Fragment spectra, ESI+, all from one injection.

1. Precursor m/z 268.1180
(60.0452, 5) C2H6NO+
(70.0659, 4)
(81.0343, 8) C5H5O+
(84.0452, 2)
(86.0971, 2)
(87.0448, 38) C4H7O2+
(123.0920, 2)
(135.0919, 2)
(165.1028, 16)
(176.0714, 12) C10H10NO2+ (loss of C3H8O3)
(183.1134, 44)
(209.1291, 4)
(222.0768, 100) C11H12NO4+ (loss of C2H6O)
(223.0810, 6)
(232.0999, 4)
(250.0702, 3)
(250.1091, 8) C13H16NO4+ (loss of H2O)
(251.1040, 3)
(268.1179, 90) C13H18NO5+ (precursor)
Annotation: Tentative composition C13H18NO5+. Retention 209 s.

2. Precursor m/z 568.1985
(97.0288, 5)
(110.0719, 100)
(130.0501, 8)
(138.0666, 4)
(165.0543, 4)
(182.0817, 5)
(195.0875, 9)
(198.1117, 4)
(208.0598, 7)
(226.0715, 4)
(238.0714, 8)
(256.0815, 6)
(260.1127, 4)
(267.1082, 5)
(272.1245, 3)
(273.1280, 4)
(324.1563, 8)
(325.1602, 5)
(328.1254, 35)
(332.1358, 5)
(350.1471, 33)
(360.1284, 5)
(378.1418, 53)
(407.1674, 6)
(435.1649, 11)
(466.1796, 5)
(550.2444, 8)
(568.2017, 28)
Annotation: Fragments with one fitting formula: 130.0501 C5H8NO3+, 110.0719 C5H8N3+. Retention 209 s.

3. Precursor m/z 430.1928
(70.0659, 12) C4H8N+
(81.0342, 5) C5H5O+
(84.0451, 3) C4H6NO+
(85.0291, 3) C4H5O2+
(97.0288, 3) C5H5O2+
(111.0446, 3) C6H7O2+
(128.0711, 7) C6H10NO2+
(157.0072, 4)
(162.0918, 17) C10H12NO+
(173.0925, 6) C7H13N2O3+
(180.1026, 9) C10H14NO2+
(182.0828, 4) C9H12NO3+
(187.0181, 3)
(204.0980, 4) C7H14N3O4+
(227.1035, 21) C10H15N2O4+
(268.1081, 9)
(269.1161, 5)
(269.1504, 5) C13H21N2O4+
(279.1345, 3) C14H19N2O4+
(286.1523, 5) C11H20N5O4+
(304.1148, 4) C11H18N3O7+
(304.1502, 6)
(366.1258, 5)
(382.1604, 4)
(394.1666, 4)
(412.1843, 28) C17H26N5O7+ (loss of H2O)
(413.1642, 8)
(430.1977, 100) C17H28N5O8+ (precursor)
Annotation: Tentative composition C17H28N5O8+. Retention 209 s.

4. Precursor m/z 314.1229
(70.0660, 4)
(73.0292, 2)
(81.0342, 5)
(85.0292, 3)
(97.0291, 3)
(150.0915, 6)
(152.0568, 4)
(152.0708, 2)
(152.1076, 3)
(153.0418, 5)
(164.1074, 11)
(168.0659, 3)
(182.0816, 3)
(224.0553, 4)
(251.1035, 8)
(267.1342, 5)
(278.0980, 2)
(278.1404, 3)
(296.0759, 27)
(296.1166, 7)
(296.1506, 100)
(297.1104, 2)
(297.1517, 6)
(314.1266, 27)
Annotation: The ion is C14H20NO7+. Another ion of the same compound would help confirm this. Much of the strong signal is not assigned to this ion. Retention 209 s.

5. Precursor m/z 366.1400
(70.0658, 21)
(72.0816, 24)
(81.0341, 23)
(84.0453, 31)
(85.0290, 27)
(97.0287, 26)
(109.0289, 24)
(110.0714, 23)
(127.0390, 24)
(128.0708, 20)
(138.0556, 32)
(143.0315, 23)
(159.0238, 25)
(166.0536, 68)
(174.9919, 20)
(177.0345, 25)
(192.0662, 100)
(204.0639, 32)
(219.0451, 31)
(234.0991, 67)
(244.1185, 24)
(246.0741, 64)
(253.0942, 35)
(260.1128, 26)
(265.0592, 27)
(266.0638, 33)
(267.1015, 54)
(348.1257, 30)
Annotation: Mass differences fit C5H8O4 to 234.0991. Fragments with one fitting formula: 138.0556 C7H8NO2+, 110.0714 C5H8N3+, 109.0289 C6H5O2+, 97.0287 C5H5O2+, 85.0290 C4H5O2+, 84.0453 C4H6NO+, 81.0341 C5H5O+, 72.0816 C4H10N+, 70.0658 C4H8N+. Formula candidates: C15H20N5O6+ (score 0.13, explains 80%). Retention 209 s.

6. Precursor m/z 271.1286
(69.0343, 3) C4H5O+
(70.0660, 6) C4H8N+
(72.0816, 10) C4H10N+
(81.0341, 3) C5H5O+
(84.0814, 3) C5H10N+
(85.0292, 4) C4H5O2+
(97.0292, 5) C5H5O2+
(110.0718, 13)
(111.0447, 4) C6H7O2+
(118.0505, 8) C4H8NO3+
(126.0553, 3) C6H8NO2+
(127.0396, 3) C6H7O3+
(128.0712, 12) C6H10NO2+
(137.0602, 6) C8H9O2+
(142.0868, 12) C7H12NO2+
(181.0977, 24) C9H13N2O2+ (loss of C3H6O3)
(183.1137, 3) C9H15N2O2+ (loss of C3H4O3)
(184.1180, 5)
(193.0980, 3) C10H13N2O2+ (loss of C2H6O3)
(211.1082, 3) C10H15N2O3+ (loss of C2H4O2)
(225.0941, 4)
(225.1249, 4) C11H17N2O3+ (loss of CH2O2)
(228.0830, 6)
(231.0848, 7)
(253.0895, 20)
(253.1197, 11) C12H17N2O4+ (loss of H2O)
(254.1056, 6)
(271.1300, 100) C12H19N2O5+ (precursor)
Annotation: Tentative composition C12H19N2O5+. Retention 209 s.

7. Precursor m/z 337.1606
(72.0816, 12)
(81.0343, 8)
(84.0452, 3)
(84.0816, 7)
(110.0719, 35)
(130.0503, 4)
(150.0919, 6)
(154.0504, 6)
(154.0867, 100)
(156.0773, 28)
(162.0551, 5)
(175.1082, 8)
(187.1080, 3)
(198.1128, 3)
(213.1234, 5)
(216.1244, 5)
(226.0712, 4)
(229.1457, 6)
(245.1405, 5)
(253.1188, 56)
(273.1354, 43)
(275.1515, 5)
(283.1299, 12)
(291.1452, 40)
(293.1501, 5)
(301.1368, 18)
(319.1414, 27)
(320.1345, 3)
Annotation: Likely formula C13H24N2O8 ([M+H]+, ion C13H25N2O8+). Retention 210 s.

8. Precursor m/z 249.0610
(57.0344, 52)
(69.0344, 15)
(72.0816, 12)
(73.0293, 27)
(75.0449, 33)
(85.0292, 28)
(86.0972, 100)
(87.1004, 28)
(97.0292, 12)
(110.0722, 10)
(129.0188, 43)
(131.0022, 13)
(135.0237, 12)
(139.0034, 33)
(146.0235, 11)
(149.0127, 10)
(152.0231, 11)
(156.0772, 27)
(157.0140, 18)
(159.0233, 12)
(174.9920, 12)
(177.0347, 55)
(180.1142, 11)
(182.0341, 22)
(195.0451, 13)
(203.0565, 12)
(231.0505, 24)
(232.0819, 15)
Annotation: Mass differences fit H2O to 231.0505, CH2O2 to 203.0565, C6H8O6 to 73.0293. Fragments with one fitting formula: 157.0140 C6H5O5+, 156.0772 C6H10N3O2+, 129.0188 C5H5O4+, 97.0292 C5H5O2+, 85.0292 C4H5O2+, 75.0449 C3H7O2+, 73.0293 C3H5O2+, 69.0344 C4H5O+, 57.0344 C3H5O+. Retention 210 s.

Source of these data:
Source given for the study: cereal vinegar sediment (food)
Acquired on: Q Exactive HF-X
Material: cereal vinegar sediment
Method: positive mode, HSS T3, Q Exactive HF-X
Extract: 80% methanol
Title: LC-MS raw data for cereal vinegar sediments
